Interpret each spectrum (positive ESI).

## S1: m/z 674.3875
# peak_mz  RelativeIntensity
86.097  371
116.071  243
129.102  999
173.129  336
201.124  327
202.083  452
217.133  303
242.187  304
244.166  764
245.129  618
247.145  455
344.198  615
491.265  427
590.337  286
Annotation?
Fragments with one fitting formula: 116.071 C5H10NO2+, 86.097 C5H12N+. It comes off at 4.6 min.

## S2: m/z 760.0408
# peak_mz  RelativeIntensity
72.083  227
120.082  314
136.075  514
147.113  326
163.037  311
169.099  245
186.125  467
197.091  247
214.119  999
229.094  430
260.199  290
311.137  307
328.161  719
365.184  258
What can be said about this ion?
Fragments with one fitting formula: 147.113 C6H15N2O2+, 120.082 C8H10N+. It comes off at 4.0 min.

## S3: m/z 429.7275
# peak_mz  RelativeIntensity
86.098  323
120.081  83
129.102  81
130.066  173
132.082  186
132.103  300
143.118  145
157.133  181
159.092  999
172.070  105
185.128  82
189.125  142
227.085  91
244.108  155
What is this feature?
Fragments with one fitting formula: 159.092 C10H11N2+, 132.103 C6H14NO2+, 132.082 C9H10N+, 130.066 C9H8N+, 120.081 C8H10N+. It comes off at 4.1 min.

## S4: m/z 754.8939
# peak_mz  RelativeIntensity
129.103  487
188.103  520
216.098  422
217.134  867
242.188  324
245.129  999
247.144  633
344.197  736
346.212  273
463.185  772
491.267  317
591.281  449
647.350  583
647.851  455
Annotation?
Not annotated. It comes off at 4.6 min.

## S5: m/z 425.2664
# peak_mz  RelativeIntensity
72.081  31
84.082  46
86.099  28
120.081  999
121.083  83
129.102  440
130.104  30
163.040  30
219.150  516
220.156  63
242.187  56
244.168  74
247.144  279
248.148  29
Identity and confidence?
Fragments with one fitting formula: 120.081 C8H10N+. Formula candidates: C22H37N2O6+ (64% of fragment height). It comes off at 4.3 min.

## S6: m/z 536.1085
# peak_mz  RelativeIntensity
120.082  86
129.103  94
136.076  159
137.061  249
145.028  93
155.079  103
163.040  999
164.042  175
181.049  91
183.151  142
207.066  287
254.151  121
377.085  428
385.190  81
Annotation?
Fragments with one fitting formula: 129.103 C6H13N2O+, 120.082 C8H10N+. It comes off at 4.1 min.

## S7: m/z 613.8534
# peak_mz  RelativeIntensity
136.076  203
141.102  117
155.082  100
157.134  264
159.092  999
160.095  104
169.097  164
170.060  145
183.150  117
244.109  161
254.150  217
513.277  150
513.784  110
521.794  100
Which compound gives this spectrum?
Fragments with one fitting formula: 159.092 C10H11N2+, 136.076 C8H10NO+. It comes off at 4.4 min.

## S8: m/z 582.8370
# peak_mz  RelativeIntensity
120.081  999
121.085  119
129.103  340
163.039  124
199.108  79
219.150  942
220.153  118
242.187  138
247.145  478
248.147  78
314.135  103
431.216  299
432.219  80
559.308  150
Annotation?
Fragments with one fitting formula: 129.103 C6H13N2O+, 120.081 C8H10N+. It comes off at 4.4 min.

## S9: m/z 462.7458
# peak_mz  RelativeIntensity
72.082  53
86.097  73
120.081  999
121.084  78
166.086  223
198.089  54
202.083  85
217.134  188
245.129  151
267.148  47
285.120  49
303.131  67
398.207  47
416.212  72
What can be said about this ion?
Fragments with one fitting formula: 120.081 C8H10N+, 86.097 C5H12N+. It comes off at 4.5 min.

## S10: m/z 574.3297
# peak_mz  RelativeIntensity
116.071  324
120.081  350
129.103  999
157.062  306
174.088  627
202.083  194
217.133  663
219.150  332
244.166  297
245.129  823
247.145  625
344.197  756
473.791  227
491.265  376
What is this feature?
Fragments with one fitting formula: 174.088 C6H12N3O3+, 157.062 C6H9N2O3+, 120.081 C8H10N+, 116.071 C5H10NO2+. It comes off at 4.5 min.

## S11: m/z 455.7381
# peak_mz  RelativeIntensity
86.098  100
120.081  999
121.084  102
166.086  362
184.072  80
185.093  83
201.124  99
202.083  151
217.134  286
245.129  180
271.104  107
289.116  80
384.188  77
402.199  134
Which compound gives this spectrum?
Fragments with one fitting formula: 120.081 C8H10N+, 86.098 C5H12N+. It comes off at 4.5 min.

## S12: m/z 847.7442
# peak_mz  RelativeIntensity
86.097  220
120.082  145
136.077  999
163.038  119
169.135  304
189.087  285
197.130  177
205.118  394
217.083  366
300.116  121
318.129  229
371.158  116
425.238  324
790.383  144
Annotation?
Fragments with one fitting formula: 169.135 C9H17N2O+, 136.077 C8H10NO+, 120.082 C8H10N+, 86.097 C5H12N+. It comes off at 4.2 min.

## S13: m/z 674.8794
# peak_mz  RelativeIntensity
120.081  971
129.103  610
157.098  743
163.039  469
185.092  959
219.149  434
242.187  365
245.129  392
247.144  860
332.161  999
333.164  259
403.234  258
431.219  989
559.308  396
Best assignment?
Fragments with one fitting formula: 129.103 C6H13N2O+, 120.081 C8H10N+. It comes off at 4.5 min.

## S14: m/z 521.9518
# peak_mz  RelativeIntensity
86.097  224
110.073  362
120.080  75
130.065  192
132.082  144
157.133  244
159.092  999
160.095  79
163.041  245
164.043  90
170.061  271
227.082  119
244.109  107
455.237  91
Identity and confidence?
Fragments with one fitting formula: 159.092 C10H11N2+, 130.065 C9H8N+, 86.097 C5H12N+. It comes off at 4.1 min.

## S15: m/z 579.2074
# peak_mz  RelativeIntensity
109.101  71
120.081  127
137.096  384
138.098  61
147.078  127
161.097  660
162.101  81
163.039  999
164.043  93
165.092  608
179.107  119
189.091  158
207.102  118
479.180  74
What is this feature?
Fragments with one fitting formula: 120.081 C8H10N+, 109.101 C8H13+. It comes off at 4.4 min.

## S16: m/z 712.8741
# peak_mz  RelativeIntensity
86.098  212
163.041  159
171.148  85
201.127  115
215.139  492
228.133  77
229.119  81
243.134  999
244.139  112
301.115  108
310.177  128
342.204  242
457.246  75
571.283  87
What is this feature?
Fragments with one fitting formula: 86.098 C5H12N+. It comes off at 4.1 min.

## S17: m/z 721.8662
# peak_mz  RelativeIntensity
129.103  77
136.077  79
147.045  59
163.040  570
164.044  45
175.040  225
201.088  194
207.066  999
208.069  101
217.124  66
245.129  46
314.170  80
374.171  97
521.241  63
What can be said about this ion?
Fragments with one fitting formula: 136.077 C8H10NO+, 129.103 C6H13N2O+. It comes off at 4.5 min.

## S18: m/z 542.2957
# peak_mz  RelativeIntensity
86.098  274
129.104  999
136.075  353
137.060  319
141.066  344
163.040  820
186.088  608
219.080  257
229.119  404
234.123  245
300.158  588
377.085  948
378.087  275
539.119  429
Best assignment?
Fragments with one fitting formula: 141.066 C6H9N2O2+, 129.104 C6H13N2O+. It comes off at 4.0 min.

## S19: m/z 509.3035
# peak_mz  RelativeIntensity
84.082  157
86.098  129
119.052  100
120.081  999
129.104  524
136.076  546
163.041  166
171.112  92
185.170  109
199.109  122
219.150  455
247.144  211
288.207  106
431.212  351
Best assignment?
Fragments with one fitting formula: 120.081 C8H10N+, 84.082 C5H10N+. It comes off at 4.0 min.

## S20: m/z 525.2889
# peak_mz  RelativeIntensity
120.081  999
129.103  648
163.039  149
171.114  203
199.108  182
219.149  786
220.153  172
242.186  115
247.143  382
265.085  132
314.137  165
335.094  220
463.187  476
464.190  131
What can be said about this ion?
Fragments with one fitting formula: 171.114 C8H15N2O2+, 120.081 C8H10N+. It comes off at 4.0 min.

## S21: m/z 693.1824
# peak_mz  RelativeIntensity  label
135.044  23
145.029  171  C9H5O2+
163.039  640  C9H7O3+
164.043  62
177.055  999  C10H9O3+
178.059  124
What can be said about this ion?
[M+H]+ of C35H32O15; a weak lead is COc1cc(C=CC(=O)OC2C(OC(=O)C=Cc3ccc(O)c(O)c3)CC(O)(C(=O)O)CC2OC(=O)C=Cc2ccc(O)c(O)c2)ccc1O or something close to it. Class: Organooxygen compounds. It comes off at 4.5 min.
Ranked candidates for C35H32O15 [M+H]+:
- COc1cc(C=CC(=O)OC2C(OC(=O)C=Cc3ccc(O)c(O)c3)CC(O)(C(=O)O)CC2OC(=O)C=Cc2ccc(O)c(O)c2)ccc1O (36%)
- COc1cc(C=CC(=O)OC2CC(O)(C(=O)O)CC(OC(=O)C=Cc3ccc(O)c(O)c3)C2OC(=O)C=Cc2ccc(O)c(O)c2)ccc1O (in silico) (9%)
- something else (55%)

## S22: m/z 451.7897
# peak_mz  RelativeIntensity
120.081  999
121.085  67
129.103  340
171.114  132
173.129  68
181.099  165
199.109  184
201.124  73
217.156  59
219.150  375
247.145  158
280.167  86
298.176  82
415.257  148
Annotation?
Fragments with one fitting formula: 173.129 C8H17N2O2+, 120.081 C8H10N+. It comes off at 4.0 min.

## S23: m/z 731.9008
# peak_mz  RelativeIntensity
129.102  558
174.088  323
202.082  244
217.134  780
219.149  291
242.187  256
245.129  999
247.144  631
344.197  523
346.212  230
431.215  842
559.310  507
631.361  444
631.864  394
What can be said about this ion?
Fragments with one fitting formula: 174.088 C6H12N3O3+. It comes off at 4.6 min.

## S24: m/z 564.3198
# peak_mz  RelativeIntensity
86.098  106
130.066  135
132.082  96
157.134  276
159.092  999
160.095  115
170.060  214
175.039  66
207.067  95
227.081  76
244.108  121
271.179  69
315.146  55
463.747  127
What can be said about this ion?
Fragments with one fitting formula: 159.092 C10H11N2+, 132.082 C9H10N+, 130.066 C9H8N+. It comes off at 4.3 min.

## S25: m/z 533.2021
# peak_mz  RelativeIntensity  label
137.061  142  C8H9O2+
161.062  230
163.040  476  C9H7O3+
167.071  999  C9H11O3+
175.076  366  C11H11O2+
187.077  324  C12H11O2+
193.085  145
199.074  175
261.092  139  C18H13O2+
281.116  211
309.113  266  C19H17O4+
310.114  141
321.114  328  C20H17O4+
341.138  321
What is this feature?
[M+H-H2O]+ of C27H34O12; a weak lead is COc1cc(C2Oc3c(OC)cc(C=CCO)cc3C2COC2OC(CO)C(O)C(O)C2O)cc(OC)c1O or something close to it. Class: 2-arylbenzofuran flavonoids. It comes off at 4.0 min.

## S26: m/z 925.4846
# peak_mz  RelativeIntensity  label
217.134  191  C13H17N2O+
245.131  503
315.164  164  C8H23N6O7+
344.197  554
416.214  327
509.276  999
510.277  369
660.331  115
741.394  166
742.381  152
759.403  317
760.403  145
922.008  260
925.485  442  C49H65N8O10+ (precursor)
Which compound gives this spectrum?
Best ion formula, uncertain: C49H65N8O10+. It comes off at 4.6 min.

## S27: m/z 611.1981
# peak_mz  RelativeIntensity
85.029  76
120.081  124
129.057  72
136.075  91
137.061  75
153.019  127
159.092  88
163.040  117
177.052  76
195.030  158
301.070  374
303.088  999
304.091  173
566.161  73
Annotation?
Fragments with one fitting formula: 159.092 C10H11N2+, 137.061 C8H9O2+, 120.081 C8H10N+, 85.029 C4H5O2+. It comes off at 4.1 min.

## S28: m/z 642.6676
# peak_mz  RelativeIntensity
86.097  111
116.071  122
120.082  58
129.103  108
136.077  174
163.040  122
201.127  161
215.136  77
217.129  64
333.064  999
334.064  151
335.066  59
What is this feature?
Fragments with one fitting formula: 136.077 C8H10NO+, 129.103 C6H13N2O+, 120.082 C8H10N+, 116.071 C5H10NO2+, 86.097 C5H12N+. It comes off at 4.3 min.

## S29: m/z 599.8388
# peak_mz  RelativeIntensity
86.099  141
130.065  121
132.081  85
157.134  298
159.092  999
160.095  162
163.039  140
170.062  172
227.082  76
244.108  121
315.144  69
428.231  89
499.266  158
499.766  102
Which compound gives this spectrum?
Fragments with one fitting formula: 159.092 C10H11N2+, 132.081 C9H10N+. It comes off at 4.2 min.

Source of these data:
Source given for the study: food metagenome
Acquired on: maXis
Preparation in this study: Standard ethanol extraction of food; C18 reversed-phase UHPLC, Bruker maXis Impact QTOF, positive polarity LC-MS/MS.
This injection: extract: ethanol; method: C18 UHPLC, positive mode, maXis Impact; material: Sweet_potato_baked_peel_eaten_fat_added_in_cooking
Project: GFOP - Food - plate26 fruit/veg mixed
